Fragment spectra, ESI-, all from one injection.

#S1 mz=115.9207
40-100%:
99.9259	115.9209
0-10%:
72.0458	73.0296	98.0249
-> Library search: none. Formula: undetermined. RT 7.4 min. CE 57.

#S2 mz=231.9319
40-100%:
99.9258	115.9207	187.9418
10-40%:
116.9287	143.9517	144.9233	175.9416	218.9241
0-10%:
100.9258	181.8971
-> Reads as inorganic or metal-containing ion. Confidence 0.80. RT 7.3 min. CE 57.

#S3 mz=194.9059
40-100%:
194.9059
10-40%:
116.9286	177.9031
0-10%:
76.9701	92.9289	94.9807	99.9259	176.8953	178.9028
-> Reads as inorganic or metal-containing ion. Confidence 0.80. RT 7.4 min. CE 57.

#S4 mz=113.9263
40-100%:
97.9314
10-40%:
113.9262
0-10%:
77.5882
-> Reads as inorganic or metal-containing ion. A better scan would help confirm this. Confidence 0.70. RT 7.4 min. CE 57.

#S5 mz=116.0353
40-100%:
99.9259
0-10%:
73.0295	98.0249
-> The ion is C4H6NO3-. Some main peaks are unassigned, so the spectrum may be mixed. The spectrum may be mixed. RT 7.4 min. CE 57.

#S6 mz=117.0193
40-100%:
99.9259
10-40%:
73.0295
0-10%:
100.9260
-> The ion is C4H5O4-. The spectrum may be mixed. RT 7.4 min. CE 57.

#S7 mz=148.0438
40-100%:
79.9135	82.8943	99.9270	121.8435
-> Ion formula probably C5H10NO2S-. Some main peaks are unassigned, so the spectrum may be mixed. RT 7.4 min. CE 57.

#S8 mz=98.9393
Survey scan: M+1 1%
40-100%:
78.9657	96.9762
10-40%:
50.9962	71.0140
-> Reads as inorganic or metal-containing ion. Confidence 0.65. RT 7.4 min. CE 57.

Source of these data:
Source given for the study: Eggerthella lenta
MS platform: Thermo Q Exactive HF hybrid Orbitrap
Run details: time point: TP3; strain: c; arg group: HR; sample: HR_c_TP3i_2; time: 44; chromatography: HILIC; ACQUITY UPLC BEH Amide (150 x 2.1mm,1.7um)
Title: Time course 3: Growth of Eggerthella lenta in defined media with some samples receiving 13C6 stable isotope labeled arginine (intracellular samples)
